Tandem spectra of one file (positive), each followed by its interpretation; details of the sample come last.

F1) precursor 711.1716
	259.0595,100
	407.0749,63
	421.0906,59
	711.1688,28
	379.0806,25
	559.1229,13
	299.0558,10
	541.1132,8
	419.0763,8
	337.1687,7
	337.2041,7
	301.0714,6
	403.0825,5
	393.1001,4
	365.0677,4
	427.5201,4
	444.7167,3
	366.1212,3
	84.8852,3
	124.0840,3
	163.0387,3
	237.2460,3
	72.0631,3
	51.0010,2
Tentative composition C38H31O14+. Retention 1.9 min.
Annotated peaks: 259.0595 C14H11O5+; 299.0558 C16H11O6+; 301.0714 C16H13O6+; 379.0806 C21H15O7+; 403.0825 C23H15O7+; 407.0749 C22H15O8+; 419.0763 C23H15O8+; 421.0906 C23H17O8+; 541.1132 C30H21O10+; 559.1229 C30H23O11+; 711.1688 precursor

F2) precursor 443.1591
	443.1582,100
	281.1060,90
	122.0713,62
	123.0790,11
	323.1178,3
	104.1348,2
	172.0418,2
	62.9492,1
Tentative composition C18H27N4O7S+. Retention 2.3 min.
Candidates for C18H26N4O7S [M+H]+, with the chance of each: Cc1ncc(Cn2c(C)c(CCOC3OC(CO)C(O)C(O)C3O)sc2=O)c(N)n1 (in silico) (0.17); not listed (0.83)
Annotated peaks: 122.0713 C6H8N3+; 123.0790 C6H9N3+•; 281.1060 C12H17N4O2S+; 443.1582 precursor

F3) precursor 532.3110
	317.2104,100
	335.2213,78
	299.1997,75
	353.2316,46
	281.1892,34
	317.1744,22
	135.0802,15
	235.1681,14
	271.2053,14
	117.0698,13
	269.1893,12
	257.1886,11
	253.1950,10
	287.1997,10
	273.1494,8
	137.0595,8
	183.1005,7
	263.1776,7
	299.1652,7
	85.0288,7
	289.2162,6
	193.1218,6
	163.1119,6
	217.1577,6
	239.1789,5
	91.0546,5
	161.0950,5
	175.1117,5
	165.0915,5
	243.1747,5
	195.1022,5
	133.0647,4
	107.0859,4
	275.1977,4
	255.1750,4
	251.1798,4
Ion C26H46NO10+, likely [M+NH4]+ of C26H42O10; structure open. Retention 3.9 min.
Annotated peaks: 85.0288 C4H5O2+; 91.0546 C7H7+; 107.0859 C8H11+; 117.0698 C9H9+; 133.0647 C9H9O+; 135.0802 C9H11O+; 137.0595 C8H9O2+; 161.0950 C11H13O+; 163.1119 C11H15O+; 165.0915 C10H13O2+; 175.1117 C12H15O+; 183.1005 C10H15O3+; 193.1218 C12H17O2+; 195.1022 C11H15O3+; 217.1577 C15H21O+; 235.1681 C15H23O2+; 239.1789 C18H23+; 243.1747 C17H23O+; 251.1798 C19H23+; 253.1950 C19H25+; 255.1750 C18H23O+; 257.1886 C18H25O+; 269.1893 C19H25O+; 271.2053 C19H27O+; 273.1494 C17H21O3+; 281.1892 C20H25O+; 287.1997 C19H27O2+; 289.2162 C19H29O2+; 335.2213 C20H31O4+; 353.2316 C20H33O5+

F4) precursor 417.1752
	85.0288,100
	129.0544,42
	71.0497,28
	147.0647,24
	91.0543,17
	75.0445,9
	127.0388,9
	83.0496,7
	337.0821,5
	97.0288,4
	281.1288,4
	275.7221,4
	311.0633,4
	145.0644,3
[M+H]+ of C19H28O10; a weak lead is CC1OC(OC2C(OCc3ccccc3)OC(CO)C(O)C2O)C(O)C(O)C1O or something close to it. Retention 3.9 min.
Annotated peaks: 71.0497 C4H7O+; 75.0445 C3H7O2+; 83.0496 C5H7O+; 85.0288 C4H5O2+; 91.0543 C7H7+; 97.0288 C5H5O2+; 127.0388 C6H7O3+; 129.0544 C6H9O3+; 147.0647 C6H11O4+

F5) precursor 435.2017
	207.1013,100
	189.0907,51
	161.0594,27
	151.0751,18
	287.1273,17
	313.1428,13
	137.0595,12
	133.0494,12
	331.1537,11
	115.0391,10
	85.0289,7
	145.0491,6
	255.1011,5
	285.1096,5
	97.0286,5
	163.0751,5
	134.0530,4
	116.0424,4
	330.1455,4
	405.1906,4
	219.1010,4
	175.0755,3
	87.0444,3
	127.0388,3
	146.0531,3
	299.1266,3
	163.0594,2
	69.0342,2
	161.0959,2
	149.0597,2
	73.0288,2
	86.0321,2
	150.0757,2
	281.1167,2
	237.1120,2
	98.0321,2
Ion C23H31O8+, likely [M+H]+ of C23H30O8; structure open. Retention 4.2 min.
Candidates for C23H30O8 [M+H]+, with the chance of each: COc1cc(C2Oc3c(OC)cc(CCCO)cc3C2CO)ccc1OC(CO)CO (0.26); COc1cc(C2Oc3c(OC)cc(CCCO)cc3C2CO)ccc1OC(O)CCO (0.05); not listed (0.69)
Annotated peaks: 85.0289 C4H5O2+; 97.0286 C5H5O2+; 115.0391 C5H7O3+; 133.0494 C5H9O4+; 137.0595 C8H9O2+; 145.0491 C6H9O4+; 151.0751 C9H11O2+; 161.0594 C10H9O2+; 163.0751 C10H11O2+; 189.0907 C12H13O2+; 207.1013 C12H15O3+; 255.1011 C16H15O3+; 287.1273 C17H19O4+; 313.1428 C19H21O4+; 331.1537 C19H23O5+

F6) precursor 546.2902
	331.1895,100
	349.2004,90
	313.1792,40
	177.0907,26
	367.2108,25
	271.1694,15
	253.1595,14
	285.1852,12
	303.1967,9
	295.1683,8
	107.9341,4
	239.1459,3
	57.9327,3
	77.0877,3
Ion C26H44NO11+, likely [M+NH4]+ of C26H40O11; structure open. Retention 4.3 min.
Annotated peaks: 177.0907 C11H13O2+; 253.1595 C18H21O+; 271.1694 C18H23O2+; 285.1852 C19H25O2+; 295.1683 C20H23O2+; 349.2004 C20H29O5+; 367.2108 C20H31O6+

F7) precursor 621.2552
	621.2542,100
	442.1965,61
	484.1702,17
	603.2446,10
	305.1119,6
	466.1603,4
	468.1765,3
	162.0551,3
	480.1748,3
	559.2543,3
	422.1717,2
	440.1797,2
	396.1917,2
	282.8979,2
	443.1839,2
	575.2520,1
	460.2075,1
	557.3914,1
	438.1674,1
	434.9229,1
Losses from the precursor: H2O to 603.2446. Formula candidates: C35H38N2NaO7+, score 0.46; C32H37N4O9+, score 0.30. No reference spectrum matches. Retention 4.3 min.

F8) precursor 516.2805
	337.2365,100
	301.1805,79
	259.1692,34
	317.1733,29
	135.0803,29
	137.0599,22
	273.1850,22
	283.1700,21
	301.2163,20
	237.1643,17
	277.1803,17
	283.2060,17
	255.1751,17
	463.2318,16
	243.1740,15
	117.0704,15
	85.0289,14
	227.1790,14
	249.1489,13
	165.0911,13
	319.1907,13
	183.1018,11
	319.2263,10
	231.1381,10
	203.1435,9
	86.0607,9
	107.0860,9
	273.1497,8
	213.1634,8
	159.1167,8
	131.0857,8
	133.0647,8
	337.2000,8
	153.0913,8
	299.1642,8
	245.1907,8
Tentative composition C25H42NO10+. Retention 4.4 min.
Annotated peaks: 85.0289 C4H5O2+; 107.0860 C8H11+; 117.0704 C9H9+; 131.0857 C10H11+; 133.0647 C9H9O+; 135.0803 C9H11O+; 137.0599 C8H9O2+; 153.0913 C9H13O2+; 159.1167 C12H15+; 165.0911 C10H13O2+; 183.1018 C10H15O3+; 203.1435 C14H19O+; 213.1634 C16H21+; 227.1790 C17H23+; 231.1381 C15H19O2+; 237.1643 C18H21+; 243.1740 C17H23O+; 245.1907 C17H25O+; 249.1489 C15H21O3+; 255.1751 C18H23O+; 259.1692 C17H23O2+; 273.1850 C18H25O2+; 277.1803 C17H25O3+; 283.1700 C19H23O2+; 283.2060 C20H27O+; 301.2163 C20H29O2+; 319.1907 C19H27O4+; 319.2263 C20H31O3+; 337.2000 C19H29O5+; 337.2365 C20H33O4+; 463.2318 C25H35O8+

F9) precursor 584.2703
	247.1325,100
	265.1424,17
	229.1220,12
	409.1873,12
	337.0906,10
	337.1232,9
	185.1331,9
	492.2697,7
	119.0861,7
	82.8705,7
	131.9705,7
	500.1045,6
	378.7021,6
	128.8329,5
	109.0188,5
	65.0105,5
Ion C28H42NO12+, likely [M+NH4]+ of C28H38O12; structure open. Retention 4.4 min.
Annotated peaks: 119.0861 C9H11+; 185.1331 C14H17+; 229.1220 C15H17O2+; 247.1325 C15H19O3+; 265.1424 C15H21O4+; 337.0906 C16H17O8+; 409.1873 C21H29O8+

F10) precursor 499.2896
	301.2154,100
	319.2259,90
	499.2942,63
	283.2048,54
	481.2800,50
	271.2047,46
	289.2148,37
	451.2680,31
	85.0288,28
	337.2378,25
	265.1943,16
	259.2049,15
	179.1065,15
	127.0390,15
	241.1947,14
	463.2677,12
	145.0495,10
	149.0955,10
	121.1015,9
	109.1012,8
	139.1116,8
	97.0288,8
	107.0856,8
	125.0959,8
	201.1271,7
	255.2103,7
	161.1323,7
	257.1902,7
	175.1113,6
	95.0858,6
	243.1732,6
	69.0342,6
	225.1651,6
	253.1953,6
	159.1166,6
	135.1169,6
Losses from the precursor: H2O to 481.2800, 2 H2O to 463.2677, C6H10O5 to 337.2378, C6H12O6 to 319.2259. Formula candidates: C26H43O9+, score 0.88. If C26H43O9+: fragment formulas: 481.2800 C26H41O8+, 463.2677 C26H39O7+, 451.2680 C25H39O7+, 337.2378 C20H33O4+, 319.2259 C20H31O3+, 301.2154 C20H29O2+, 289.2148 C19H29O2+, 271.2047 C19H27O+, 265.1943 C20H25+, 259.2049 C18H27O+, 257.1902 C18H25O+, 255.2103 C19H27+, 253.1953 C19H25+, 243.1732 C17H23O+, 241.1947 C18H25+, 201.1271 C14H17O+, 179.1065 C11H15O2+, 175.1113 C12H15O+, 161.1323 C12H17+, 159.1166 C12H15+, 149.0955 C10H13O+, 145.0495 C6H9O4+, 139.1116 C9H15O+, 135.1169 C10H15+, 127.0390 C6H7O3+, 125.0959 C8H13O+, 121.1015 C9H13+, 109.1012 C8H13+, 107.0856 C8H11+, 97.0288 C5H5O2+, 95.0858 C7H11+, 85.0288 C4H5O2+, 69.0342 C4H5O+. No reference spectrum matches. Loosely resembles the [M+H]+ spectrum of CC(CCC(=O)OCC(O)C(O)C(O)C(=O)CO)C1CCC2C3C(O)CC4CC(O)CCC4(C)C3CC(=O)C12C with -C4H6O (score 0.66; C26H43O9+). Retention 4.4 min.

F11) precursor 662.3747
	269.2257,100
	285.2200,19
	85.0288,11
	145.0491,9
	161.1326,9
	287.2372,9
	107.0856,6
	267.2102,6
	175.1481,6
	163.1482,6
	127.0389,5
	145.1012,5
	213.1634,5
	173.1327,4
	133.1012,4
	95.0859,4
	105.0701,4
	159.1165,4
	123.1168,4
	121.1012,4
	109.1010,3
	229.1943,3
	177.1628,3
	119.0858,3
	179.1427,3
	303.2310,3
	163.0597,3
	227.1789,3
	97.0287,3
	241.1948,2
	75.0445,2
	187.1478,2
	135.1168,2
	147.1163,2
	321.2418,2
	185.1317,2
Ion C32H56NO13+, likely [M+NH4]+ of C32H52O13; structure open. Retention 4.5 min.
Annotated peaks: 85.0288 C4H5O2+; 95.0859 C7H11+; 107.0856 C8H11+; 127.0389 C6H7O3+; 133.1012 C10H13+; 145.0491 C6H9O4+; 145.1012 C11H13+; 161.1326 C12H17+; 163.1482 C12H19+; 173.1327 C13H17+; 175.1481 C13H19+; 213.1634 C16H21+; 267.2102 C20H27+; 269.2257 C20H29+; 285.2200 C20H29O+; 287.2372 C20H31O+

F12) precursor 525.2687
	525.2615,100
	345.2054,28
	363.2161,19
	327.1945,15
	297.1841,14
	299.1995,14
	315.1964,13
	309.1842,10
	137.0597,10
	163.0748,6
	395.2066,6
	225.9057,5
Losses from the precursor: C6H10O5 to 363.2161, C6H12O6 to 345.2054. Formula candidates: C27H41O10+, score 0.88. The first would be C27H40O10 as [M+H]+. If C27H41O10+: fragment formulas: 395.2066 C21H31O7+, 363.2161 C21H31O5+, 345.2054 C21H29O4+, 327.1945 C21H27O3+, 315.1964 C20H27O3+, 299.1995 C20H27O2+, 297.1841 C20H25O2+, 163.0748 C10H11O2+, 137.0597 C8H9O2+. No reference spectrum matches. Retention 4.5 min.

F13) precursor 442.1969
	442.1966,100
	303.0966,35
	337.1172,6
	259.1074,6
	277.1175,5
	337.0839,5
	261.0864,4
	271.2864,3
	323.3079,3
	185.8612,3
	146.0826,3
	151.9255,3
Ion C23H28N3O6+, likely [M+H]+ of C23H27N3O6; structure open. Retention 4.6 min.
Annotated peaks: 259.1074 C14H15N2O3+; 261.0864 C13H13N2O4+; 277.1175 C14H17N2O4+; 303.0966 C15H15N2O5+; 337.1172 C19H17N2O4+; 442.1966 precursor

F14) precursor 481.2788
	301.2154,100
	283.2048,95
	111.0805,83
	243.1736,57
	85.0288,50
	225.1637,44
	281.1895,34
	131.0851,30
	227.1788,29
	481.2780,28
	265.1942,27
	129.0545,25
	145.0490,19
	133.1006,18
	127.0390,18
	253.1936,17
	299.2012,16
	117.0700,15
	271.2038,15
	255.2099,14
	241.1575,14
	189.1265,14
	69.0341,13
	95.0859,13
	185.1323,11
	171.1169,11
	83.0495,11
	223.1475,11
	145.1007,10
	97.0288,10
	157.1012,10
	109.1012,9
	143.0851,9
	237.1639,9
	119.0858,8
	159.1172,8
Tentative composition C26H41O8+. Retention 4.6 min.
Annotated peaks: 69.0341 C4H5O+; 83.0495 C5H7O+; 85.0288 C4H5O2+; 95.0859 C7H11+; 97.0288 C5H5O2+; 109.1012 C8H13+; 111.0805 C7H11O+; 117.0700 C9H9+; 119.0858 C9H11+; 127.0390 C6H7O3+; 129.0545 C6H9O3+; 131.0851 C10H11+; 133.1006 C10H13+; 143.0851 C11H11+; 145.0490 C6H9O4+; 145.1007 C11H13+; 157.1012 C12H13+; 159.1172 C12H15+; 171.1169 C13H15+; 185.1323 C14H17+; 189.1265 C13H17O+; 223.1475 C17H19+; 225.1637 C17H21+; 227.1788 C17H23+; 237.1639 C18H21+; 241.1575 C17H21O+; 243.1736 C17H23O+; 253.1936 C19H25+; 255.2099 C19H27+; 283.2048 C20H27O+; 299.2012 C20H27O2+; 301.2154 C20H29O2+; 481.2780 precursor

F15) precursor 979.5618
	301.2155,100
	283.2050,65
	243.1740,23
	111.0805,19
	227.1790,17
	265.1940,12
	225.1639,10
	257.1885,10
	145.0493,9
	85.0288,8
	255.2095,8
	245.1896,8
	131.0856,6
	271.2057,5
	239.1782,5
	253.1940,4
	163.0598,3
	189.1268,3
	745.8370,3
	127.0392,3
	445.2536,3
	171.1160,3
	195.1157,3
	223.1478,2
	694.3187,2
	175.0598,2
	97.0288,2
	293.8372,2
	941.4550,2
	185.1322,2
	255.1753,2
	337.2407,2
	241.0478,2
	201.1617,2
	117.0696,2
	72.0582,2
By mass alone: 131.0856 C10H11+, 111.0805 C7H11O+, 85.0288 C4H5O2+. No confident formula. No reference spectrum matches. Retention 4.6 min.

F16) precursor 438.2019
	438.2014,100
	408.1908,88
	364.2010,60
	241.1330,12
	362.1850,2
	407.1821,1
Tentative composition C24H28N3O5+. Retention 4.6 min.
Annotated peaks: 241.1330 C15H17N2O+; 364.2010 C22H26N3O2+; 408.1908 C23H26N3O4+; 438.2014 precursor

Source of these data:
Organism: Wollemia nobilis
Mass spectrometer: Orbitrap Fusion
Material: stem
Setting: botanical garden, adult live plants
Project: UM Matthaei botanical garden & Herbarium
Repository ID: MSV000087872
